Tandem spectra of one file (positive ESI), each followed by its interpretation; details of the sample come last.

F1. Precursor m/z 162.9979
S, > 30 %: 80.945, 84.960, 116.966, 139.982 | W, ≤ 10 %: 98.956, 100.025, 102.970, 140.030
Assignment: Likely inorganic or metal-containing ion. Eluted at 1.6 min.

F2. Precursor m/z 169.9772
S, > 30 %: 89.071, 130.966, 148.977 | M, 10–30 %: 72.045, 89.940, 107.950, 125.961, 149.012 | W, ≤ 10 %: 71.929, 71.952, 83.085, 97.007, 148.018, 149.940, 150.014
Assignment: Likely inorganic or metal-containing ion. Eluted at 1.6 min.

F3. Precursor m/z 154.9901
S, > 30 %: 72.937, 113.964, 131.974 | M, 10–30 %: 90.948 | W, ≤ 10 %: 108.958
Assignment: Likely inorganic or metal-containing ion. Eluted at 1.6 min.

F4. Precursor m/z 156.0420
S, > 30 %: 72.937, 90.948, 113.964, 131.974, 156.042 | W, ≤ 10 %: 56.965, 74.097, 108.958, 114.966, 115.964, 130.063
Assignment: Tentative composition C8H7NNaO+. This ion alone may not settle the call. Some main peaks are unassigned, so the spectrum may be mixed. Eluted at 1.8 min.

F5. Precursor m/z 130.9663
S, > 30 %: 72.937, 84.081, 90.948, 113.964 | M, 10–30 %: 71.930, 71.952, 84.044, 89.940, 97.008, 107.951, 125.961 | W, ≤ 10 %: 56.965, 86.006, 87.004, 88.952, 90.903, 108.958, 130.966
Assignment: Likely inorganic or metal-containing ion. Eluted at 1.8 min.

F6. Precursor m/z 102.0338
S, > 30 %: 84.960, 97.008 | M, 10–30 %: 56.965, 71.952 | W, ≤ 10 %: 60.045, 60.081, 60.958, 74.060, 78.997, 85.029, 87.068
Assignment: Formula: undetermined. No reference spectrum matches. Eluted at 1.9 min.

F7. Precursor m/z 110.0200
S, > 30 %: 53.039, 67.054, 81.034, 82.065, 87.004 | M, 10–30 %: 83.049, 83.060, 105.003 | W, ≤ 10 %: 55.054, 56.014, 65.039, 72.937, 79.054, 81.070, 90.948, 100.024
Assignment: Reads as magnesium adduct ion (MgC2H4N3O+). A better scan would help confirm this. Eluted at 1.9 min.

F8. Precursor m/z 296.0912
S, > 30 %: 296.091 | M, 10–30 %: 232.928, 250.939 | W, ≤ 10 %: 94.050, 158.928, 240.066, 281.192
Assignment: Likely inorganic or metal-containing ion. A better scan would help confirm this. Eluted at 1.9 min.

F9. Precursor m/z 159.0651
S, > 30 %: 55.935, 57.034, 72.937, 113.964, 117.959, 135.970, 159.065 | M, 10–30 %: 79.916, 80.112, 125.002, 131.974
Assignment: Tentative composition C7H11O4+. A better scan would help confirm this. Eluted at 2.1 min.

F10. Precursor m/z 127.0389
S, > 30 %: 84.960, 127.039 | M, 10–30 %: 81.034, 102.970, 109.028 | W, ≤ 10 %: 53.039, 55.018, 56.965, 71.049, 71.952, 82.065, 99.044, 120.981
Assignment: Composition C6H7O3+; not identified further. Eluted at 2.1 min.

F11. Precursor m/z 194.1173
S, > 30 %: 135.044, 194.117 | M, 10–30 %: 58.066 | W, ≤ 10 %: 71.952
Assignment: Tentatively (4-carboxyphenyl)methyl-trimethylazanium, C[N+](C)(C)Cc1ccc(C(=O)O)cc1 or a related isomer (C11H16NO2, [M]+). Eluted at 2.1 min.
Structure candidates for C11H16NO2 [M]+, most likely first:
  50% (4-carboxyphenyl)methyl-trimethylazanium, C[N+](C)(C)Cc1ccc(C(=O)O)cc1
  6% (3-carboxyphenyl)methyl-trimethylazanium, C[N+](C)(C)Cc1cccc(C(=O)O)c1
  44% none of these
Peak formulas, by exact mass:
  m/z 58.066 C3H8N+
  m/z 135.044 C8H7O2+ loss of C3H9N
  m/z 194.117 C11H16NO2+ (precursor)

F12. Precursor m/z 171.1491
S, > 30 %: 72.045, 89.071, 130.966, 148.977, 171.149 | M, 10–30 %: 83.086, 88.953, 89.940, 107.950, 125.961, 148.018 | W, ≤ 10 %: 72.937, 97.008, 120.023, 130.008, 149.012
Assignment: Tentative composition C9H19N2O+. Some main peaks are unassigned, so the spectrum may be mixed. Eluted at 2.1 min.

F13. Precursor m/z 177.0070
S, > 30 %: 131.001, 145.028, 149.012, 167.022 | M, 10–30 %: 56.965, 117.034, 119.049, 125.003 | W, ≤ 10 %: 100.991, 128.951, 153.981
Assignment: Reads as calcium adduct ion (CaC4H9O5+). Eluted at 2.1 min.

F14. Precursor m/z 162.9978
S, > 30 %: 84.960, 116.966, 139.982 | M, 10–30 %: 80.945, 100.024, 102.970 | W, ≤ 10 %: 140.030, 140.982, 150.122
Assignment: Likely inorganic or metal-containing ion. Eluted at 2.1 min.

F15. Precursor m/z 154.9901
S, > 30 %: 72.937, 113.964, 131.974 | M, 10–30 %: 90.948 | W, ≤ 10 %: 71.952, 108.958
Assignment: Likely inorganic or metal-containing ion. Eluted at 2.2 min.

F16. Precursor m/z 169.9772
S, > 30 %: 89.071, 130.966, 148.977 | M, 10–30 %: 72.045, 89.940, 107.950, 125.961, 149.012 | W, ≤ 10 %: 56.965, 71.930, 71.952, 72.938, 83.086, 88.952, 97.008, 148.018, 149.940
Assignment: Likely inorganic or metal-containing ion. Eluted at 2.2 min.

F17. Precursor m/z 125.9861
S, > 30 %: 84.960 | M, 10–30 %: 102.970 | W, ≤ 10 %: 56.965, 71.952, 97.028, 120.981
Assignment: Reads as calcium adduct ion (CaC3H4NO2+). Eluted at 2.3 min.

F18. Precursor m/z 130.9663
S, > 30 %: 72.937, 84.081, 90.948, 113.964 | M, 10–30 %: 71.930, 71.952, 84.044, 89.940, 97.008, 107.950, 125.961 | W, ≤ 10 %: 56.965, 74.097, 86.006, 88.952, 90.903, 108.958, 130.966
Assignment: Likely inorganic or metal-containing ion. Eluted at 2.3 min.

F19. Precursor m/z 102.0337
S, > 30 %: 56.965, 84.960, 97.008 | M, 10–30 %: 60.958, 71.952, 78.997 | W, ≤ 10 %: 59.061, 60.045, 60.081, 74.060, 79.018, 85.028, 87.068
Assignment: Formula: undetermined. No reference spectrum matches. Eluted at 2.4 min.

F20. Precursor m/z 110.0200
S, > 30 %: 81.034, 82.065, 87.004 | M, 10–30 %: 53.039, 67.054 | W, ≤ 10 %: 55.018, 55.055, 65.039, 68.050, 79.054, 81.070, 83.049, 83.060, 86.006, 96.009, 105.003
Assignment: Reads as magnesium adduct ion (MgC2H4N3O+). A better scan would help confirm this. Eluted at 2.4 min.

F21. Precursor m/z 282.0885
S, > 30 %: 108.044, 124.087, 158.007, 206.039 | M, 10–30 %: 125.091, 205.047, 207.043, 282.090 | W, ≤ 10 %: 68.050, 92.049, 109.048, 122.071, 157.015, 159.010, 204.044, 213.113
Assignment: Small ions: 124.087 C6H10N3+, 122.071 C6H8N3+, 108.044 C6H6NO+, 92.049 C6H6N+, 68.050 C4H6N+. Formula: undetermined. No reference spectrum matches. Eluted at 2.4 min.

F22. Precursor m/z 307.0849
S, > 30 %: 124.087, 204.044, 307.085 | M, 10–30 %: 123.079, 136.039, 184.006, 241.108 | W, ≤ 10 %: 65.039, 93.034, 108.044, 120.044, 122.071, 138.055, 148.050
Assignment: Likely Cc1cc(C)nc(NS(=O)(=O)c2ccc(NC=O)cc2)n1 (C13H14N4O3S, [M+H]+). Class: Benzene and substituted derivatives. Eluted at 2.4 min.
Structure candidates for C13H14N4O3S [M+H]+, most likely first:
  73% Cc1cc(C)nc(NS(=O)(=O)c2ccc(NC=O)cc2)n1
  27% none of these
Peak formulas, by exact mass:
  m/z 65.039 C5H5+
  m/z 93.034 C6H5O+
  m/z 108.044 C6H6NO+
  m/z 120.044 C7H6NO+ from *c1ccc(NC=O)cc1
  m/z 122.071 C6H8N3+ from *Nc1nc(C)cc(C)n1
  m/z 123.079 C6H9N3+•
  m/z 124.087 C6H10N3+ from *Nc1nc(C)cc(C)n1
  m/z 136.039 C7H6NO2+
  m/z 148.050 C7H6N3O+
  m/z 184.006 C7H6NO3S+ from *S(=O)(=O)c1ccc(NC=O)cc1
  m/z 204.044 C6H10N3O3S+
  m/z 241.108 C13H13N4O+ loss of H2O2S
  m/z 307.085 C13H15N4O3S+ (precursor)

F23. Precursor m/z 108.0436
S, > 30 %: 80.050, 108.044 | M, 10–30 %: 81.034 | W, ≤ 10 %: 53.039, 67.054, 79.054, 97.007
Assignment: Losses from the precursor: HCN to 81.034, CO to 80.050. Small ions: 81.034 C5H5O+, 80.050 C5H6N+, 53.039 C4H5+. Formula: undetermined. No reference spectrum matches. Eluted at 2.4 min.

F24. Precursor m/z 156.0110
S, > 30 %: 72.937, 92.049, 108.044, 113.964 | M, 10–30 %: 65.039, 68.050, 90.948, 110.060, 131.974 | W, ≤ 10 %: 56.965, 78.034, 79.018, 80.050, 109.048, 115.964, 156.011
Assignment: C6H6NO2S+; most likely C6H5NO2S as [M+H]+. No structure assigned. Eluted at 2.5 min.
Peak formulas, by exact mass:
  m/z 65.039 C5H5+ loss of CHNO2S
  m/z 68.050 C4H6N+ loss of C2O2S
  m/z 79.018 C5H3O+ loss of CH3NOS
  m/z 80.050 C5H6N+ loss of CO2S
  m/z 92.049 C6H6N+ loss of O2S
  m/z 108.044 C6H6NO+ loss of OS
  m/z 113.964 C3NO2S+ loss of C3H6
  m/z 156.011 C6H6NO2S+ (precursor)

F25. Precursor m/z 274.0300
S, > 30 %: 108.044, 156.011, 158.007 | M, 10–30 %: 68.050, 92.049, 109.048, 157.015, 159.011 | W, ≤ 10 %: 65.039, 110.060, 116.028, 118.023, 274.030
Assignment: Small ions: 68.050 C4H6N+. Formula: undetermined. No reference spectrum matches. Eluted at 2.5 min.

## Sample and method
Instrument: Q Exactive
Study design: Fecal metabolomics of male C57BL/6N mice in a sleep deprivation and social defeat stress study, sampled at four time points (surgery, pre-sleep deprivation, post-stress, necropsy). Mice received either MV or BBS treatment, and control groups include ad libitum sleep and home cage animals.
Material: six sulfonamide standard mix
Run type: standard
Method: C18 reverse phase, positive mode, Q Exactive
Dataset: ONR Primary - Stool
